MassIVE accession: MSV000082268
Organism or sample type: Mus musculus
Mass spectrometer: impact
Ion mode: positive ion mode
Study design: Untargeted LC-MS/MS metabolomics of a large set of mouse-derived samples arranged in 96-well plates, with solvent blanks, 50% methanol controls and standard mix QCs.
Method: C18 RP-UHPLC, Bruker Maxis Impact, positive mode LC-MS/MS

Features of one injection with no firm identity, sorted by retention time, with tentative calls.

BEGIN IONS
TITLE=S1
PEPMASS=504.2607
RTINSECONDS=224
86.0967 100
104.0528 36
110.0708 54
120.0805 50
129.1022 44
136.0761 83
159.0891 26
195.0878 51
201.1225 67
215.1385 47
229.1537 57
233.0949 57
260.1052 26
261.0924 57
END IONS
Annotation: Fragments with one fitting formula: 110.0708 C5H8N3+, 86.0967 C5H12N+. Often a marker: 110.0708 (histidine immonium), 86.0967 (leucine or isoleucine immonium); isomers are possible. No confident formula. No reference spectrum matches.

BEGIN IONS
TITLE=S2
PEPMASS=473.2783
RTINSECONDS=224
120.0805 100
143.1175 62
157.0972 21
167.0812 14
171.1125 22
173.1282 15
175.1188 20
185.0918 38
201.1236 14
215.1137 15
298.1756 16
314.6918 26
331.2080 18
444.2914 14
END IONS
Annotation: Best ion formula, uncertain: C22H41N4O5S+. A better scan would help confirm this. Confidence 0.73.
Fragment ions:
  143.1175 C7H15N2O+
  157.0972 C7H13N2O2+
  167.0812 C8H11N2O2+
  171.1125 C8H15N2O2+
  173.1282 C8H17N2O2+
  185.0918 C8H13N2O3+
  201.1236 C9H17N2O3+
  215.1137 C8H15N4O3+

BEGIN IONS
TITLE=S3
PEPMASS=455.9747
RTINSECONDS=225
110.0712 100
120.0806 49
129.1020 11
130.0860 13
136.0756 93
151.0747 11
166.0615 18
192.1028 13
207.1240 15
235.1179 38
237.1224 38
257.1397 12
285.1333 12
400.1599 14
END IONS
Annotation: Fragments with one fitting formula: 110.0712 C5H8N3+. Often a marker: 110.0712 (histidine immonium); isomers are possible. No confident formula. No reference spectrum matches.

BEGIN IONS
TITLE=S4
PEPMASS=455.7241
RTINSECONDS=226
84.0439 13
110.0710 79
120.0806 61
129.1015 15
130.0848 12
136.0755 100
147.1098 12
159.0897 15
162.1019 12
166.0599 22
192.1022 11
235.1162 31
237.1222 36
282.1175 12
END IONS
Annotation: Fragments with one fitting formula: 110.0710 C5H8N3+, 84.0439 C4H6NO+. Often a marker: 110.0710 (histidine immonium); isomers are possible. No confident formula. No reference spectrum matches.

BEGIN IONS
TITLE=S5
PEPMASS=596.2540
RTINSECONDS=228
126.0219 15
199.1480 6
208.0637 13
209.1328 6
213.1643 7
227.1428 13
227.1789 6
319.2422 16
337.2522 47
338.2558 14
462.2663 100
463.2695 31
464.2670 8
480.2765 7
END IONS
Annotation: [M+H]+ of C26H45NO10S2; a weak lead is 3-Sulfocholyltaurine, CC(CCC(=O)NCCS(=O)(=O)O)C1CCC2C3C(O)CC4CC(OS(=O)(=O)O)CCC4(C)C3CC(O)C12C or something close to it. Class: Steroids and steroid derivatives. Confidence 0.53.
Fragment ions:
  126.0219 C2H8NO3S+
  199.1480 C15H19+
  208.0637 C7H14NO4S+
  209.1328 C16H17+
  213.1643 C16H21+
  227.1428 C16H19O+
  227.1789 C17H23+
  319.2422 C24H31+
  337.2522 C24H33O+
Possible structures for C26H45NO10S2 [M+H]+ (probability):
  3-Sulfocholyltaurine, CC(CCC(=O)NCCS(=O)(=O)O)C1CCC2C3C(O)CC4CC(OS(=O)(=O)O)CCC4(C)C3CC(O)C12C (0.40)
  CC(CCC(=O)NCCS(=O)(=O)O)C1CCC2C3C(OS(=O)(=O)O)CC4CC(O)CCC4(C)C3CC(O)C12C (0.13)
  CC(CCC(=O)NCCS(=O)(=O)O)C1CCC2C3C(OS(=O)(=O)O)C(O)C4CC(O)CCC4(C)C3CCC12C (0.06)
  something else (0.41)

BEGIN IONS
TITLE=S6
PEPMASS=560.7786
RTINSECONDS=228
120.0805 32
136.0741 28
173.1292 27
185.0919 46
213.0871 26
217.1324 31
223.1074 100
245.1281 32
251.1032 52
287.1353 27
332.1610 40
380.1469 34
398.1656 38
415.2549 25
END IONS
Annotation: No confident formula. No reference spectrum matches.

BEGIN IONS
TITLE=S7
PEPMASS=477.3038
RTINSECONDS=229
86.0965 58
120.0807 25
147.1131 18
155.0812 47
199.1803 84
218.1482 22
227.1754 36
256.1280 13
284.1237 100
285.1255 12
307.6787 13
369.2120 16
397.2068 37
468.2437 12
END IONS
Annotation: Fragments with one fitting formula: 86.0965 C5H12N+. Often a marker: 86.0965 (leucine or isoleucine immonium); isomers are possible. No confident formula. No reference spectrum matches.

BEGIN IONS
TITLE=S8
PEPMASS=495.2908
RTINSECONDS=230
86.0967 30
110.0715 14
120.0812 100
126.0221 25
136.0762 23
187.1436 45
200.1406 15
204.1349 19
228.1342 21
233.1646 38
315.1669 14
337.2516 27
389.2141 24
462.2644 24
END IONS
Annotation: Fragments with one fitting formula: 86.0967 C5H12N+. Often a marker: 86.0967 (leucine or isoleucine immonium); isomers are possible. No confident formula. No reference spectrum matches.

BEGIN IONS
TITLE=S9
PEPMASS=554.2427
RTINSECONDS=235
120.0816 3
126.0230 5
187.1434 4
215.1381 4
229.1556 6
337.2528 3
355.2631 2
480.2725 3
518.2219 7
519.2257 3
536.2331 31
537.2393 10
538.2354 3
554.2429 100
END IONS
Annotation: Precursor loses H2O to 536.2331, 2 H2O to 518.2219. No confident formula. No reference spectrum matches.

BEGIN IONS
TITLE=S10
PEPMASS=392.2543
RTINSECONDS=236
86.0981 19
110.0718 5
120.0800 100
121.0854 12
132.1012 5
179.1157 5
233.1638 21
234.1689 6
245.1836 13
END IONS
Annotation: Best ion formula, uncertain: C21H34N3O4+. A better scan would help confirm this.

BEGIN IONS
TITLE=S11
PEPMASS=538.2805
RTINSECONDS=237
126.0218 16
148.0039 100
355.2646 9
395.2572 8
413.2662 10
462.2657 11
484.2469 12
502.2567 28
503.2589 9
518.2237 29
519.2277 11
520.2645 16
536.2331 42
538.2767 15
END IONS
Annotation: Likely formula C26H45NO7S ([M+Na]+, ion C26H45NNaO7S+). Class: Steroids and steroid derivatives. Confidence 0.98.
Fragment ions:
  126.0218 C2H8NO3S+
  413.2662 C24H38NaO4+
  462.2657 C24H41NNaO4S+
  538.2767 C26H45NNaO7S+ (precursor)
Possible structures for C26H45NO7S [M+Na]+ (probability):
  taurohyocholic acid, CC(CCC(=O)NCCS(=O)(=O)O)C1CCC2C3C(O)C(O)C4CC(O)CCC4(C)C3CCC12C (0.30)
  CC(CCC(=O)NCCS(=O)(=O)O)C1CCC2C3C(O)CC4CC(O)CCC4(C)C3C(O)CC12C (0.04)
  CC(CCC(=O)NCCS(=O)(=O)O)C1CCC2C3CC(O)C4CC(O)CCC4(C)C3CC(O)C12C (0.04)
  something else (0.62)

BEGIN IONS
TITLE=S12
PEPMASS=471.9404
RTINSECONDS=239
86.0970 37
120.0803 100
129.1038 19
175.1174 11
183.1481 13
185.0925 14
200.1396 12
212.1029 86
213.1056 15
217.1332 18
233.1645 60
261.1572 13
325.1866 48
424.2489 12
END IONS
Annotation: Fragments with one fitting formula: 86.0970 C5H12N+. Often a marker: 86.0970 (leucine or isoleucine immonium); isomers are possible. No confident formula. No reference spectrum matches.

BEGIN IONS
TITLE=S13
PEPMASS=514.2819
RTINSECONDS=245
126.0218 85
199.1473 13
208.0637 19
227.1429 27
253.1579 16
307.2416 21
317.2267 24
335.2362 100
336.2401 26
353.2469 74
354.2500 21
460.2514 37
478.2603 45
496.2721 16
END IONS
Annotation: Likely 7-oxo-taurodeoxycholate, CC(CCC(=O)NCCS(=O)(=O)O)C1CCC2C3C(=O)CC4CC(O)CCC4(C)C3CC(O)C12C (C26H43NO7S, [M+H]+). Class: Steroids and steroid derivatives. Confidence 0.70.
Fragment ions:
  126.0218 C2H8NO3S+
  208.0637 C7H14NO4S+ (*C(C)CCC(=O)NCCS(=O)(=O)O)
  227.1429 C16H19O+
  307.2416 C23H31+
  317.2267 C24H29+
  335.2362 C24H31O+
  353.2469 C24H33O2+
  460.2514 C26H38NO4S+
  496.2721 C26H42NO6S+
Possible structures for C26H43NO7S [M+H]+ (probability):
  7-oxo-taurodeoxycholate, CC(CCC(=O)NCCS(=O)(=O)O)C1CCC2C3C(=O)CC4CC(O)CCC4(C)C3CC(O)C12C (0.70)
  something else (0.30)

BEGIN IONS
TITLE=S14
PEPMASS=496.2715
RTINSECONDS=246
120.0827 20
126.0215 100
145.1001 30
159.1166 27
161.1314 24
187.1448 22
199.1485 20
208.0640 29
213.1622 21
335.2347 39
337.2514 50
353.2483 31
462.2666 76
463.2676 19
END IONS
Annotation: [M+H-H2O]+ of C26H43NO7S; probably CC(CCC(=O)NCCS(=O)(=O)O)C1CCC2C3C(O)CC4CC(O)CCC4(C)C3CC(=O)C12C or a near isomer.

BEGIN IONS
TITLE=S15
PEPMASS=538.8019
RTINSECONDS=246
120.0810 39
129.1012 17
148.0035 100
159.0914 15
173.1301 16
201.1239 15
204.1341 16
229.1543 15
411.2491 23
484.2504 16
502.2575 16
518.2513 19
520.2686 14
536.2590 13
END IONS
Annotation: Fragments with one fitting formula: 159.0914 C10H11N2+. Often a marker: 159.0914 (tryptophan immonium); isomers are possible. No confident formula. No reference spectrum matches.

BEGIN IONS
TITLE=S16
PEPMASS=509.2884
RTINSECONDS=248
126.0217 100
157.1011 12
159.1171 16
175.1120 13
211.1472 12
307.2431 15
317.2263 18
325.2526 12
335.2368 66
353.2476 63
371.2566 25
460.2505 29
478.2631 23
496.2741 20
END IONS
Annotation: Fragments with one fitting formula: 159.1171 C12H15+, 157.1011 C12H13+. No confident formula. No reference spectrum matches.

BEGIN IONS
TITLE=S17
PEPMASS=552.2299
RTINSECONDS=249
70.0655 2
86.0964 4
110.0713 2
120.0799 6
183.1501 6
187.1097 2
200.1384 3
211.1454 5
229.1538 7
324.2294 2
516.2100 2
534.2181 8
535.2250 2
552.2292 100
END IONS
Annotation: Precursor loses H2O to 534.2181, 2 H2O to 516.2100. Fragments with one fitting formula: 110.0713 C5H8N3+, 86.0964 C5H12N+, 70.0655 C4H8N+. Often a marker: 110.0713 (histidine immonium), 86.0964 (leucine or isoleucine immonium), 70.0655 (proline immonium); isomers are possible. Tentative formulas, best first: C20H40N3NaO11P+ (score 0.32, explains 93%). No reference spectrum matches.

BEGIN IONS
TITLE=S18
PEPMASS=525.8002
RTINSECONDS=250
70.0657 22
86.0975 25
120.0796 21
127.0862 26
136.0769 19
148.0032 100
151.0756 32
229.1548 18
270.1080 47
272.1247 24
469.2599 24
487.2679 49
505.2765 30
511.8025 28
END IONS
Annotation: Fragments with one fitting formula: 86.0975 C5H12N+, 70.0657 C4H8N+. Often a marker: 86.0975 (leucine or isoleucine immonium), 70.0657 (proline immonium); isomers are possible. No confident formula. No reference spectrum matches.

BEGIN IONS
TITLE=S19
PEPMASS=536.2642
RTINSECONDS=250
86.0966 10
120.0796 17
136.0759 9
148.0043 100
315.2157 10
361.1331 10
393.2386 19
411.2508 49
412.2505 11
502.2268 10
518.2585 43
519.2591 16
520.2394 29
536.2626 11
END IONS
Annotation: Likely formula C26H43NO7S ([M+Na]+, ion C26H43NNaO7S+). Class: Steroids and steroid derivatives. A better scan would help confirm this. Confidence 0.86.
Fragment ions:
  86.0966 C5H12N+
  148.0043 C2H7NNaO3S+
  361.1331 C16H25O7S+
  411.2508 C24H36NaO4+
  518.2585 C26H41NNaO6S+

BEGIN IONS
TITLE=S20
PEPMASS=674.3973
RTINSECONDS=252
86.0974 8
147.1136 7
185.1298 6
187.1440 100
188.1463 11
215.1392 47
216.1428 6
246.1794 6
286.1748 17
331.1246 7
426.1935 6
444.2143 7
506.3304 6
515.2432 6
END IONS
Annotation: Fragments with one fitting formula: 86.0974 C5H12N+. No confident formula. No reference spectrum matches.

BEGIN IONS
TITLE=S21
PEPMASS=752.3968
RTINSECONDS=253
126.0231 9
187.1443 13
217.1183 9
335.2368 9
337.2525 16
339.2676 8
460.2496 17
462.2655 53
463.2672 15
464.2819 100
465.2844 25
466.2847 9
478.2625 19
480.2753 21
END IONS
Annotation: Tentative formulas, best first: C41H58N3O8S+ (score 0.10, explains 100%). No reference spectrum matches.

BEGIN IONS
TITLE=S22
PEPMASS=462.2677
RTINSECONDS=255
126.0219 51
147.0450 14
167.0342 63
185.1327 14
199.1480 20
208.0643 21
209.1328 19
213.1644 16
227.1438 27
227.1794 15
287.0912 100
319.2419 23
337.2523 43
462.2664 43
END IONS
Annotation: Best ion formula, uncertain: C26H40NO4S+. Possibly formed in the source. Confidence 0.87.
Fragment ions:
  126.0219 C2H8NO3S+
  147.0450 C9H7O2+
  167.0342 C8H7O4+
  185.1327 C14H17+
  199.1480 C15H19+
  208.0643 C7H14NO4S+
  209.1328 C16H17+
  213.1644 C16H21+
  227.1438 C16H19O+
  227.1794 C17H23+
  319.2419 C24H31+
  337.2523 C24H33O+
  462.2664 C26H40NO4S+ (precursor)

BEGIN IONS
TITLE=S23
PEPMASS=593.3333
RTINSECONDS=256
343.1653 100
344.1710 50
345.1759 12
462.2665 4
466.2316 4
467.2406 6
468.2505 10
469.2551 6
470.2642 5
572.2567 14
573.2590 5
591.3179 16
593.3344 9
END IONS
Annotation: Likely formula C33H44N4O6 ([M+H]+, ion C33H45N4O6+). Class: Tetrapyrroles and derivatives. Confidence 0.86.
Fragment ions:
  343.1653 C19H23N2O4+
  462.2665 C29H36NO4+
  468.2505 C26H34N3O5+
  470.2642 C26H36N3O5+
  593.3344 C33H45N4O6+ (precursor)
Possible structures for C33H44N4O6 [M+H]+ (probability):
  CCC1=C(C)C(=O)NC1CC1=NC(=Cc2[nH]c(CC3NC(=O)C(CC)C3C)c(C)c2CCC(=O)O)C(CCC(=O)O)=C1C (in silico) (0.12)
  CCC=C(C)C(Cc1[nH]c(C=C2N=C(CC3NC(=O)C(C)=C3CC)C(C)=C2CCC(=O)O)c(CCC(=O)O)c1C)NC=O (0.04)
  something else (0.84)

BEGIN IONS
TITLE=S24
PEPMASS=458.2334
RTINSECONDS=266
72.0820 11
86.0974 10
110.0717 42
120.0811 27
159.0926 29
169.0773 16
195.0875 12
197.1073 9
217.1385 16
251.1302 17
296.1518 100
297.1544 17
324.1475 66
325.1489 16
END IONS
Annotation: Fragments with one fitting formula: 86.0974 C5H12N+. Tentative formulas, best first: C21H36N3O6S+ (score 0.16, explains 90%). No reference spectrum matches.

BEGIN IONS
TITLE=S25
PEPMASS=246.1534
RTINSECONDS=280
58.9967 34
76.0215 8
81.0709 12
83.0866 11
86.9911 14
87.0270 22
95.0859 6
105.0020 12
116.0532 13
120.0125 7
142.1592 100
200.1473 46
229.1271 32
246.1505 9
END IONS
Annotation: [M+H]+ of C12H23NO2S; best candidate, uncertain: 2-octyl-1,3-thiazolidine-4-carboxylic acid, CCCCCCCCC1NC(C(=O)O)CS1. Class: Carboxylic acids and derivatives. Confidence 0.60.
Fragment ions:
  76.0215 C2H6NS+
  81.0709 C6H9+
  83.0866 C6H11+
  87.0270 C4H7S+
  95.0859 C7H11+
  116.0532 C5H10NS+
  120.0125 C3H6NO2S+
  142.1592 C9H20N+
  200.1473 C11H22NS+
  229.1271 C12H21O2S+
  246.1505 C12H24NO2S+ (precursor)
Possible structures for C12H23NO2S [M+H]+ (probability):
  2-octyl-1,3-thiazolidine-4-carboxylic acid, CCCCCCCCC1NC(C(=O)O)CS1 (0.60)
  CCCCCC=CCCNC(CS)C(=O)O (in silico) (0.03)
  something else (0.37)

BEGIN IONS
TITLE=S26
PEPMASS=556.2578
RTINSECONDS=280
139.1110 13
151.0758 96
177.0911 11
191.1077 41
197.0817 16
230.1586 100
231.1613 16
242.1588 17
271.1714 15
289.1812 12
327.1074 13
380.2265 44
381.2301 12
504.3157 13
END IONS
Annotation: Likely formula C27H41NO9S ([M+H]+, ion C27H42NO9S+). Confidence 0.89.
Fragment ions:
  151.0758 C9H11O2+
  177.0911 C11H13O2+
  191.1077 C12H15O2+
  197.0817 C10H13O4+
  230.1586 C12H24NOS+
  242.1588 C13H24NOS+
  271.1714 C18H23O2+
  289.1812 C18H25O3+
  327.1074 C15H19O8+
  380.2265 C21H34NO3S+
Possible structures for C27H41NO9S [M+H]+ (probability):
  CSCCNC(=O)C(C)CCCC1(C)CCc2cc(OC3OC(C(=O)O)C(O)C(O)C3O)c(C)c(C)c2O1 (in silico) (0.17)
  something else (0.83)

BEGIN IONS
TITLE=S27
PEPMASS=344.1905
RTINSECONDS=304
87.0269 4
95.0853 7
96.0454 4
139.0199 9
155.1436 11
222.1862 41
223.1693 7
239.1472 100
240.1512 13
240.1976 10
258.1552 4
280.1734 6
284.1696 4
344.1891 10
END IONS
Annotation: Best ion formula, uncertain: C17H30NO4S+. Confidence 0.57.
Fragment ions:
  95.0853 C7H11+
  96.0454 C5H6NO+
  155.1436 C10H19O+
  222.1862 C14H24NO+
  223.1693 C14H23O2+
  239.1472 C14H23OS+
  240.1976 C14H26NO2+
  280.1734 C16H26NOS+
  284.1696 C15H26NO2S+
  344.1891 C17H30NO4S+ (precursor)

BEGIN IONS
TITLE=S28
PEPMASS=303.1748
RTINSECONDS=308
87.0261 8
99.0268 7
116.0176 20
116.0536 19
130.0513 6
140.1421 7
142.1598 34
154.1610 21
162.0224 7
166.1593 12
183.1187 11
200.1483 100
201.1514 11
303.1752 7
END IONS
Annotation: [M+H]+ of C14H26N2O3S; probably 2-[(2-octyl-1,3-thiazolidine-4-carbonyl)amino]acetic acid, CCCCCCCCC1NC(C(=O)NCC(=O)O)CS1 or a near isomer. Class: Carboxylic acids and derivatives. Confidence 0.71.
Fragment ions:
  87.0261 C4H7S+
  99.0268 C5H7S+
  116.0176 C4H6NOS+
  116.0536 C5H10NS+
  142.1598 C9H20N+
  162.0224 C5H8NO3S+
  166.1593 C11H20N+
  200.1483 C11H22NS+
  303.1752 C14H27N2O3S+ (precursor)
Possible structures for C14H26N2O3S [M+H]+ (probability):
  2-[(2-octyl-1,3-thiazolidine-4-carbonyl)amino]acetic acid, CCCCCCCCC1NC(C(=O)NCC(=O)O)CS1 (0.71)
  something else (0.29)

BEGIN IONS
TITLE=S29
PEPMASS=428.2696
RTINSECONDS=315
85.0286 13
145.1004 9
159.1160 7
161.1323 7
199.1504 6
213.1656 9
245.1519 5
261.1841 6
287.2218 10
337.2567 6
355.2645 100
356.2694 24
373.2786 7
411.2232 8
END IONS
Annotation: Fragments with one fitting formula: 161.1323 C12H17+, 85.0286 C4H5O2+. No confident formula. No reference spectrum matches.
